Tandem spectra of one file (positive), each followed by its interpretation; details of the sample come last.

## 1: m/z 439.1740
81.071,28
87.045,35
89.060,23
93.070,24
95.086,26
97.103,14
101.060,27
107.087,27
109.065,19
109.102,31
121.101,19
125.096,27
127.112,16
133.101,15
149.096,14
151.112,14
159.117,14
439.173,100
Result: Likely formula C20H32O8 ([M+K]+, ion C20H32KO8+). This ion alone may not settle the call. Estimated probability 0.84. Eluted at 288 s.
Peaks: m/z 81.071 C6H9+; m/z 87.045 C4H7O2+; m/z 89.060 C4H9O2+; m/z 93.070 C7H9+; m/z 95.086 C7H11+; m/z 101.060 C5H9O2+; m/z 109.065 C7H9O+; m/z 109.102 C8H13+; m/z 121.101 C9H13+; m/z 127.112 C8H15O+; m/z 133.101 C10H13+; m/z 149.096 C10H13O+; m/z 151.112 C10H15O+; m/z 159.117 C12H15+; m/z 439.173 C20H32KO8+ precursor

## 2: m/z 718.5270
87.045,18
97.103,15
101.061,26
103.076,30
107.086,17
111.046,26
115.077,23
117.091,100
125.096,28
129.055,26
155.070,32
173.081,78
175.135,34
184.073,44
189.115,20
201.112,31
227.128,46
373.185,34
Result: Low-mass fragments fit 155.070 C8H11O3+, 129.055 C6H9O3+, 117.091 C6H13O2+, 107.086 C8H11+, 103.076 C5H11O2+. Tentative formulas, best first: C42H72NO8+ 0.30. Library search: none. Eluted at 288 s.

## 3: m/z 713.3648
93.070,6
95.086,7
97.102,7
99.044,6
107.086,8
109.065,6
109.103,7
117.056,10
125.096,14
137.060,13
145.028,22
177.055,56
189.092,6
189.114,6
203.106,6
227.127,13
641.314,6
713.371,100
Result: Low-mass fragments fit 109.065 C7H9O+, 107.086 C8H11+, 99.044 C5H7O2+, 97.102 C7H13+, 95.086 C7H11+, 93.070 C7H9+. Tentative formulas, best first: C38H53N2O11+ 0.18. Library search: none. Eluted at 291 s.

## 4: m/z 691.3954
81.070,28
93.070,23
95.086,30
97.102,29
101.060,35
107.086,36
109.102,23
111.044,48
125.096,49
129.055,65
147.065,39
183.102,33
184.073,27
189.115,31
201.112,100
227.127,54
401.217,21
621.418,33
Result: Low-mass fragments fit 129.055 C6H9O3+, 111.044 C6H7O2+, 109.102 C8H13+, 107.086 C8H11+, 101.060 C5H9O2+, 97.102 C7H13+, 95.086 C7H11+, 93.070 C7H9+, 81.070 C6H9+. Tentative formulas, best first: C40H55N2O8+ 0.13. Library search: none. Eluted at 292 s.

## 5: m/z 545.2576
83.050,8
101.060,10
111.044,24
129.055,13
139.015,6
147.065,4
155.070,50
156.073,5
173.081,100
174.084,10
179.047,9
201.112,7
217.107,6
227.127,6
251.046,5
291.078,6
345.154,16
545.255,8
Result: Tentative composition C26H41O12+. Estimated probability 0.60. Eluted at 294 s.
Peaks: m/z 83.050 C5H7O+; m/z 101.060 C5H9O2+; m/z 111.044 C6H7O2+; m/z 129.055 C6H9O3+; m/z 147.065 C6H11O4+; m/z 155.070 C8H11O3+; m/z 173.081 C8H13O4+; m/z 201.112 C10H17O4+; m/z 217.107 C10H17O5+; m/z 227.127 C12H19O4+; m/z 345.154 C16H25O8+; m/z 545.255 C26H41O12+ precursor

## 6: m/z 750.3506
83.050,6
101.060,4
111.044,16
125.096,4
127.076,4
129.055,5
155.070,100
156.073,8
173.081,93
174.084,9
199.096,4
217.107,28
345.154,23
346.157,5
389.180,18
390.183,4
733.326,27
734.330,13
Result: Neutral losses: NH3 to 733.326. Low-mass fragments fit 155.070 C8H11O3+, 111.044 C6H7O2+, 83.050 C5H7O+. No confident formula. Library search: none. Eluted at 297 s.

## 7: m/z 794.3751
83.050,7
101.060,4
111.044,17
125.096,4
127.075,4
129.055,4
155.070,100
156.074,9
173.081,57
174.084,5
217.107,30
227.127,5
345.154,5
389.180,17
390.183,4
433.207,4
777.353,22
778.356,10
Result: Low-mass fragments fit 155.070 C8H11O3+, 111.044 C6H7O2+, 83.050 C5H7O+. No confident formula. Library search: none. Eluted at 298 s.

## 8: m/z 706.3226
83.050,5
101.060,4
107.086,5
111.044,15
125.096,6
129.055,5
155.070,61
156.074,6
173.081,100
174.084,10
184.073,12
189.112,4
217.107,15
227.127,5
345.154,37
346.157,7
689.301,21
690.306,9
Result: Low-mass fragments fit 155.070 C8H11O3+, 111.044 C6H7O2+, 83.050 C5H7O+. No confident formula. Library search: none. Eluted at 298 s.

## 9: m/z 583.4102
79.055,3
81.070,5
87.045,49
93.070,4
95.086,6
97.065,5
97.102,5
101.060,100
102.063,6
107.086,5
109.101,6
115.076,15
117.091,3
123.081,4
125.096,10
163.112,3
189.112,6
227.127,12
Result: Low-mass fragments fit 115.076 C6H11O2+, 109.101 C8H13+, 107.086 C8H11+, 101.060 C5H9O2+, 97.102 C7H13+, 95.086 C7H11+, 87.045 C4H7O2+, 81.070 C6H9+. Tentative formulas, best first: C35H55N2O5+ 0.49. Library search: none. Eluted at 300 s.

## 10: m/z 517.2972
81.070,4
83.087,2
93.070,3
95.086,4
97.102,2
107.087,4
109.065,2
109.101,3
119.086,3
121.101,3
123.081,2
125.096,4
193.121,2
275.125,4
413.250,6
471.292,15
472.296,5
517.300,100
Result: Neutral losses: CH2O2 to 471.292. Low-mass fragments fit 121.101 C9H13+, 119.086 C9H11+, 109.101 C8H13+, 109.065 C7H9O+, 97.102 C7H13+, 95.086 C7H11+, 93.070 C7H9+, 81.070 C6H9+. No confident formula. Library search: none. Eluted at 303 s.

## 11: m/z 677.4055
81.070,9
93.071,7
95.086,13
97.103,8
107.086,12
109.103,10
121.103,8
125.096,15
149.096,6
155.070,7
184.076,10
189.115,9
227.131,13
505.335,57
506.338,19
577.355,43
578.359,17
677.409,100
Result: Low-mass fragments fit 155.070 C8H11O3+, 149.096 C10H13O+, 107.086 C8H11+, 95.086 C7H11+, 81.070 C6H9+. No confident formula. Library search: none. Eluted at 305 s.

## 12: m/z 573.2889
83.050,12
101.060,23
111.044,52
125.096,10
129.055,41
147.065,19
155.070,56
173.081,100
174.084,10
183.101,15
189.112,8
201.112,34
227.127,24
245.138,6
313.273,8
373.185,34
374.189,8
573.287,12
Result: Tentative composition C28H45O12+. This ion alone may not settle the call. Estimated probability 0.71. Eluted at 306 s.
Peaks: m/z 83.050 C5H7O+; m/z 101.060 C5H9O2+; m/z 111.044 C6H7O2+; m/z 129.055 C6H9O3+; m/z 147.065 C6H11O4+; m/z 155.070 C8H11O3+; m/z 173.081 C8H13O4+; m/z 183.101 C10H15O3+; m/z 189.112 C9H17O4+; m/z 201.112 C10H17O4+; m/z 227.127 C12H19O4+; m/z 245.138 C12H21O5+; m/z 313.273 C19H37O3+; m/z 373.185 C18H29O8+; m/z 573.287 C28H45O12+ precursor

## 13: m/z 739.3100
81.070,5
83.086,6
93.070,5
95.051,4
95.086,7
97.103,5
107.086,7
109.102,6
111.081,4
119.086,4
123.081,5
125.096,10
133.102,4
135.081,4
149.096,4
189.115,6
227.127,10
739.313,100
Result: Low-mass fragments fit 149.096 C10H13O+, 133.102 C10H13+, 119.086 C9H11+, 111.081 C7H11O+, 109.102 C8H13+, 107.086 C8H11+, 95.086 C7H11+, 93.070 C7H9+, 83.086 C6H11+, 81.070 C6H9+. No confident formula. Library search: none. Eluted at 307 s.

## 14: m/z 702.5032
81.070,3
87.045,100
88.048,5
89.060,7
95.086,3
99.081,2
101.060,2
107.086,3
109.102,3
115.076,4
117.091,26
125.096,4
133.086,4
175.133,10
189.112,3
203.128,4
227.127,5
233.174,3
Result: Low-mass fragments fit 117.091 C6H13O2+, 89.060 C4H9O2+, 87.045 C4H7O2+. No confident formula. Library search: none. Eluted at 311 s.

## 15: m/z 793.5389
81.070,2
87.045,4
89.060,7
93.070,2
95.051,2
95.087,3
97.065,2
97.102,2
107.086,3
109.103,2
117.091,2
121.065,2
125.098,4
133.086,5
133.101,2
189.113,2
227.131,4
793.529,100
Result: Low-mass fragments fit 133.101 C10H13+, 133.086 C6H13O3+, 121.065 C8H9O+, 117.091 C6H13O2+, 107.086 C8H11+, 97.102 C7H13+, 97.065 C6H9O+, 93.070 C7H9+, 89.060 C4H9O2+, 87.045 C4H7O2+, 81.070 C6H9+. Commonly read as 133.086 (polyethylene glycol unit), 89.060 (polyethylene glycol unit), though other structures fit. No confident formula. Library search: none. Eluted at 313 s.

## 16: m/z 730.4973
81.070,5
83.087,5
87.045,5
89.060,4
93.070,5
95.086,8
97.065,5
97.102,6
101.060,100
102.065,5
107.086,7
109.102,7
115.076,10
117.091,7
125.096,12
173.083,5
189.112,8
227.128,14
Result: Low-mass fragments fit 117.091 C6H13O2+, 115.076 C6H11O2+, 109.102 C8H13+, 107.086 C8H11+, 101.060 C5H9O2+, 97.102 C7H13+, 97.065 C6H9O+, 95.086 C7H11+, 93.070 C7H9+, 87.045 C4H7O2+. No confident formula. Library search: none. Eluted at 314 s.

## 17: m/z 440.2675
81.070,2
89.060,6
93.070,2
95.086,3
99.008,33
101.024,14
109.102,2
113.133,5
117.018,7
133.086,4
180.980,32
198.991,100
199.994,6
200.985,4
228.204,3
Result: Tentatively Docusate, CCCCC(CC)COC(=O)CC(C(=O)OCC(CC)CCCC)S(=O)(=O)O (C20H38O7S, [M+NH4]+). Estimated probability 0.64. Eluted at 324 s.
Peaks: m/z 89.060 C4H9O2+; m/z 99.008 C4H3O3+; m/z 101.024 C4H5O3+; m/z 113.133 C8H17+; m/z 117.018 C4H5O4+; m/z 180.980 C4H5O6S+; m/z 198.991 C4H7O7S+
Chance of each structure for C20H38O7S [M+NH4]+: Docusate, CCCCC(CC)COC(=O)CC(C(=O)OCC(CC)CCCC)S(=O)(=O)O 0.64; 1,4-di(octan-3-yloxy)-1,4-dioxobutane-2-sulfonic acid, CCCCCC(CC)OC(=O)CC(C(=O)OC(CC)CCCCC)S(=O)(=O)O 0.04; 1,4-dioctoxy-1,4-dioxobutane-2-sulfonic acid, CCCCCCCCOC(=O)CC(C(=O)OCCCCCCCC)S(=O)(=O)O 0.03; something else 0.29

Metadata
Listed for the study as a whole: Homo sapiens, environmental samples
MS platform: Orbitrap (Q-Exactive)
Study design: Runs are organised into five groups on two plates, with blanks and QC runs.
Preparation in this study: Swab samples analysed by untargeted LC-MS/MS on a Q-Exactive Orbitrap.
Material: swab
Repository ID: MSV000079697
